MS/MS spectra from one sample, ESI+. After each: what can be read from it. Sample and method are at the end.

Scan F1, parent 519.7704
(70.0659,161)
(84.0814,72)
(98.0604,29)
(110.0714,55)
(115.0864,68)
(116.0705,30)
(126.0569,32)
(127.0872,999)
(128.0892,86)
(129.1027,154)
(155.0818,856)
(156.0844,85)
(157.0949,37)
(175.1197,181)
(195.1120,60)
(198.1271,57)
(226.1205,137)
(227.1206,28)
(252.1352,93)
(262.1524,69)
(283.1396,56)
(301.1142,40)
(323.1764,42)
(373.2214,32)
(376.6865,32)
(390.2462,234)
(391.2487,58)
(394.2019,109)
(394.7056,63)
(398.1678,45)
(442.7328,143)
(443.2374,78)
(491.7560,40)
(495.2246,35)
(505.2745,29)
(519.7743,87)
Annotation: By mass alone: 115.0864 C5H11N2O+, 84.0814 C5H10N+, 70.0659 C4H8N+. Elutes at 0.5 min.

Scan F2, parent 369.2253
(70.0659,299) = C4H8N+
(98.0620,84)
(110.0716,270) = C5H8N3+
(112.0876,459) = C5H10N3+
(116.0714,290) = C5H10NO2+
(126.0549,87) = C6H8NO2+
(131.0032,190)
(136.0762,194) = C8H10NO+
(140.0819,169) = C6H10N3O+
(149.0125,84)
(151.1242,71) = C9H15N2+
(156.9818,205)
(157.1088,316) = C6H13N4O+
(165.0547,62) = C9H9O3+
(166.1337,66) = C9H16N3+
(167.1181,151) = C9H15N2O+
(174.9910,128)
(175.1192,69) = C6H15N4O2+
(192.1119,127)
(193.0012,108)
(194.1296,94) = C10H16N3O+
(195.1132,285) = C10H15N2O2+
(209.1407,167) = C10H17N4O+
(213.1238,999) = C10H17N2O3+
(214.1285,145)
(237.1348,183) = C11H17N4O2+
(248.1757,74)
(249.0281,262)
(254.1620,283) = C11H20N5O2+
(255.1566,81) = C10H19N6O2+
(272.1722,159) = C11H22N5O3+
(290.2002,99) = C15H24N5O+
(310.1738,81)
(351.2148,79) = C16H27N6O3+
(352.1996,323) = C16H26N5O4+
(369.2238,895) = C16H29N6O4+ (precursor)
Annotation: Likely H-arg-pro-pro-oh sulfate salt, NC(N)=NCCCC(N)C(=O)N1CCCC1C(=O)N1CCCC1C(=O)O or a close isomer (C16H28N6O4, [M+H]+). (p = 0.74). Elutes at 0.4 min.
Possible structures for C16H28N6O4 [M+H]+ (probability): H-arg-pro-pro-oh sulfate salt, NC(N)=NCCCC(N)C(=O)N1CCCC1C(=O)N1CCCC1C(=O)O: 74%; something else: 26%

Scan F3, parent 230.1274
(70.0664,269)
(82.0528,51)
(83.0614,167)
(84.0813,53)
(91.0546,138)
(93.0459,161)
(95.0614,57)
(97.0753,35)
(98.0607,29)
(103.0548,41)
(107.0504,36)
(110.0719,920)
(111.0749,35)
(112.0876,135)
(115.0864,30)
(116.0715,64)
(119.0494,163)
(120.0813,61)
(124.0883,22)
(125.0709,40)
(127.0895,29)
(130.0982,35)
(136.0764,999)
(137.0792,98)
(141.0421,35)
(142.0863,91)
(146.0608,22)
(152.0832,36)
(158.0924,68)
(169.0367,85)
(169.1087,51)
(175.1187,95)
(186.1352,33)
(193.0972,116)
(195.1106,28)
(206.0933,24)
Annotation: By mass alone: 120.0813 C8H10N+, 95.0614 C5H7N2+, 91.0546 C7H7+, 84.0813 C5H10N+, 83.0614 C4H7N2+, 70.0664 C4H8N+. Elutes at 0.3 min.

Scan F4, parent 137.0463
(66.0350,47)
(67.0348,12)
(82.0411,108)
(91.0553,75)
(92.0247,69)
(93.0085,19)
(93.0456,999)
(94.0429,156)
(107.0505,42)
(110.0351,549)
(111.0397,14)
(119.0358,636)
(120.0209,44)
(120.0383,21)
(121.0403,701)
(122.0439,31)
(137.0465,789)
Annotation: Likely formula C5H4N4O ([M+H]+, ion C5H5N4O+). Elutes at 0.4 min.

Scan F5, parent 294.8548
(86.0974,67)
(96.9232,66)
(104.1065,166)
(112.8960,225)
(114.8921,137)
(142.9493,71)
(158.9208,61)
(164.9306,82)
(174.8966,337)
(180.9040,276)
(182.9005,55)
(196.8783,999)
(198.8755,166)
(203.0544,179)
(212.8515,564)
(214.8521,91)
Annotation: Likely inorganic or metal-containing ion. (p = 0.80). Elutes at 0.2 min.

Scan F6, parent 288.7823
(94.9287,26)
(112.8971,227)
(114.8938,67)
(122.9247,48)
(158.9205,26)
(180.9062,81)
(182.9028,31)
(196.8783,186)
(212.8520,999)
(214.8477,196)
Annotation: Likely inorganic or metal-containing ion. (p = 0.80). Elutes at 0.2 min.

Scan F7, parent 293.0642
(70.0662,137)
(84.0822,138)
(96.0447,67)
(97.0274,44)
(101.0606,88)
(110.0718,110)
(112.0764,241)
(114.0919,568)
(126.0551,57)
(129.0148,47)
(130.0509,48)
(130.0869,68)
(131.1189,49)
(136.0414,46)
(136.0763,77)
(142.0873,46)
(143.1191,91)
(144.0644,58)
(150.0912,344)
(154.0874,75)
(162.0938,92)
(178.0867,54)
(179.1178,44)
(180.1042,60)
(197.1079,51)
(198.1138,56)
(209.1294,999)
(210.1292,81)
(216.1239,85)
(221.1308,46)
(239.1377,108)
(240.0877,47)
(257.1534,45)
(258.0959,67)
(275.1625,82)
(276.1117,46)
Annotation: By mass alone: 84.0822 C5H10N+, 70.0662 C4H8N+. Elutes at 0.3 min.

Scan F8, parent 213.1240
(68.0510,20)
(70.0661,999) = C4H8N+
(71.0697,29)
(82.0532,11)
(83.0608,17)
(84.0812,68) = C5H10N+
(91.0547,18)
(93.0473,19)
(95.0614,15)
(98.0601,33)
(103.0541,21)
(110.0719,254)
(111.0746,13)
(116.0710,293) = C5H10NO2+
(117.0730,12)
(120.0809,74) = C8H10N+
(123.0915,12)
(136.0770,26)
(156.0773,67)
(167.1197,13)
(213.1234,136) = C10H17N2O3+ (precursor)
Annotation: Tentatively Pro-Pro, O=C(O)C1CCCN1C(=O)C1CCCN1 or a related isomer (C10H16N2O3, [M+H]+). (p = 0.68). Elutes at 0.4 min.
Possible structures for C10H16N2O3 [M+H]+ (probability): Pro-Pro, O=C(O)C1CCCN1C(=O)C1CCCN1: 68%; something else: 32%

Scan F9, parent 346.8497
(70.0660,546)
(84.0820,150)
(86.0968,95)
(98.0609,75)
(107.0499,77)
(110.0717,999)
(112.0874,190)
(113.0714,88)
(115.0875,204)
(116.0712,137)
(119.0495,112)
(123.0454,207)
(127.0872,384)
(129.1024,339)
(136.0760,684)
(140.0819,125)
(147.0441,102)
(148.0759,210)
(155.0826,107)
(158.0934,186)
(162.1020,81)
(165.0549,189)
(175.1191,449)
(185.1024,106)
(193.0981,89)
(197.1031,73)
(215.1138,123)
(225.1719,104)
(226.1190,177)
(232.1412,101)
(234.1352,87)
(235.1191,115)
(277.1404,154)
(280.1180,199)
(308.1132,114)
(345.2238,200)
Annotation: By mass alone: 140.0819 C6H10N3O+, 123.0454 C7H7O2+, 116.0712 C5H10NO2+, 115.0875 C5H11N2O+, 113.0714 C5H9N2O+, 86.0968 C5H12N+, 84.0820 C5H10N+, 70.0660 C4H8N+. Elutes at 0.4 min.

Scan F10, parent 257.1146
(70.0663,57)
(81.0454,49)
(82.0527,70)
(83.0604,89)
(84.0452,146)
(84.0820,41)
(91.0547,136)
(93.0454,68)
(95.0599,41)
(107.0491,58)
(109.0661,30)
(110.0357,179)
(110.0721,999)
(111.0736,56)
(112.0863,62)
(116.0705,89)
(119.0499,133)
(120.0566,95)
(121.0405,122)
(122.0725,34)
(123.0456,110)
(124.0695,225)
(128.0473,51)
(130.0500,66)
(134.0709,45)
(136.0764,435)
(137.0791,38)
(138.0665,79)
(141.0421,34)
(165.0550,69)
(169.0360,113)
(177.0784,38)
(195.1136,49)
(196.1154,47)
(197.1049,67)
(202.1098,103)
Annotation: By mass alone: 130.0500 C5H8NO3+, 123.0456 C7H7O2+, 116.0705 C5H10NO2+, 91.0547 C7H7+, 84.0452 C4H6NO+, 83.0604 C4H7N2+, 70.0663 C4H8N+. Ranked ion formulas (unconfirmed): C11H17N2O5+, score 0.10. Elutes at 0.4 min.

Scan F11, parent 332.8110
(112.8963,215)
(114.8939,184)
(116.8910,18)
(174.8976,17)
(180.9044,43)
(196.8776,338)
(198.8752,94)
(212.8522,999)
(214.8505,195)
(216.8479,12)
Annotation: Likely inorganic or metal-containing ion. (p = 0.80). Elutes at 0.2 min.

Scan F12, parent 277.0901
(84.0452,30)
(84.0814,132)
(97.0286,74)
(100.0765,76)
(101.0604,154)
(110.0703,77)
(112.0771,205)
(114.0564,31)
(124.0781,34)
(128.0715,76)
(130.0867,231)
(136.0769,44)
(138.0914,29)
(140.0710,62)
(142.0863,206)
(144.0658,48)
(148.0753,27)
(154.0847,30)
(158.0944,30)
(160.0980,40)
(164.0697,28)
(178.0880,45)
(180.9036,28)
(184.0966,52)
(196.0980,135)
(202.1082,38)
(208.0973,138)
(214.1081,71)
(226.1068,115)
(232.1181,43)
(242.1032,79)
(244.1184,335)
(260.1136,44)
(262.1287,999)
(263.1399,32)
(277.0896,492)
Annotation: By mass alone: 84.0814 C5H10N+. Elutes at 0.3 min.

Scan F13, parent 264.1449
(70.0658,118) = C4H8N+
(83.0608,143)
(84.0812,154) = C5H10N+
(91.0544,83) = C7H7+
(93.0452,140)
(98.0607,84) = C5H8NO+
(100.0762,127) = C5H10NO+
(101.0602,218) = C5H9O2+
(110.0717,999)
(111.0446,104) = C6H7O2+
(111.0750,61)
(112.0791,155)
(119.0503,78) = C8H7O+
(124.0764,78) = C7H10NO+
(126.0914,69) = C7H12NO+
(128.0712,71) = C6H10NO2+
(130.0867,104) = C6H12NO2+
(136.0765,359) = C8H10NO+
(137.0798,65)
(142.0871,349) = C7H12NO2+
(150.0911,48) = C9H12NO+
(154.0871,109) = C8H12NO2+
(164.1073,58) = C10H14NO+
(165.0559,56) = C9H9O3+
(170.0818,71) = C8H12NO3+
(185.1044,52)
(186.1139,88) = C9H16NO3+
(188.0925,74) = C8H14NO4+
(192.1022,112) = C11H14NO2+
(210.1129,255) = C11H16NO3+
(215.1136,61)
(228.1241,247) = C11H18NO4+
(232.1417,86)
(235.1208,56)
(246.1341,759) = C11H20NO5+
(247.1378,71)
Annotation: Best ion formula, uncertain: C11H22NO6+. (p = 0.69). Elutes at 0.4 min.

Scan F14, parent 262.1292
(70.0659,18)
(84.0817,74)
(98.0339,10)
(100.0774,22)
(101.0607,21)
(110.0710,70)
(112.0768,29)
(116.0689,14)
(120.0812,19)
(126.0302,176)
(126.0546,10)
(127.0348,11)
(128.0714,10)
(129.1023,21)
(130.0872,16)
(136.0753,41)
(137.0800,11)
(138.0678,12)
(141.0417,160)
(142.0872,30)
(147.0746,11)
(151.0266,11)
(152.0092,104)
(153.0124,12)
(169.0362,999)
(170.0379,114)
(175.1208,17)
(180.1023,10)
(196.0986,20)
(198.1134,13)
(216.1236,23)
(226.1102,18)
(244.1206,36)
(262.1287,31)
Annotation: Ion formula C11H20NO6+; adduct and structure open. Another ion of the same compound would help confirm this. Some main peaks are unassigned, so the spectrum may be mixed. Elutes at 0.3 min.

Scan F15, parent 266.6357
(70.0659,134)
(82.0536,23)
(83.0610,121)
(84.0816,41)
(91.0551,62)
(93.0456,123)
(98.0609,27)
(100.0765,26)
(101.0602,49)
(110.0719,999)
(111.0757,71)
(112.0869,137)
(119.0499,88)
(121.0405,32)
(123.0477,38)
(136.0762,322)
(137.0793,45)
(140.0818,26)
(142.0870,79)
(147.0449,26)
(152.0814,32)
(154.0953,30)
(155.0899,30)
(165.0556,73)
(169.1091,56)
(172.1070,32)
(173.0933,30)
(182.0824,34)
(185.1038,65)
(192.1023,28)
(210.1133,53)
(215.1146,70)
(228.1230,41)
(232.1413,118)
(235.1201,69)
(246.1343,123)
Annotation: Unknown. Elutes at 0.4 min.

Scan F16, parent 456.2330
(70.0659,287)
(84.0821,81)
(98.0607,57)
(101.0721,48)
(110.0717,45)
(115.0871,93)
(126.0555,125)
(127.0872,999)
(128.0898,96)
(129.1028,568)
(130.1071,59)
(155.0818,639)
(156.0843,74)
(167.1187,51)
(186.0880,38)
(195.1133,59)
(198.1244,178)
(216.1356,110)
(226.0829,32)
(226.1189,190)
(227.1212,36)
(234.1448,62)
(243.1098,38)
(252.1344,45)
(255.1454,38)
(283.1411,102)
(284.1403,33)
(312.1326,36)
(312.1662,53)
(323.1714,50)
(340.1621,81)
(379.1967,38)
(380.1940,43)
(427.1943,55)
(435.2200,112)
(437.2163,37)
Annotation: By mass alone: 115.0871 C5H11N2O+, 84.0821 C5H10N+, 70.0659 C4H8N+. Ranked ion formulas (unconfirmed): C25H34N3O3S+, score 0.34. Elutes at 0.4 min.

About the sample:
Source: Homo sapiens
Instrument: maXis
Preparation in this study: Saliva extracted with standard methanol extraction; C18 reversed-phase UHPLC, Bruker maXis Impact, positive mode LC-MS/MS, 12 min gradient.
Time: time point 4
Extract: methanol
Material: saliva
Data set: SEED - Saliva Metabolomics
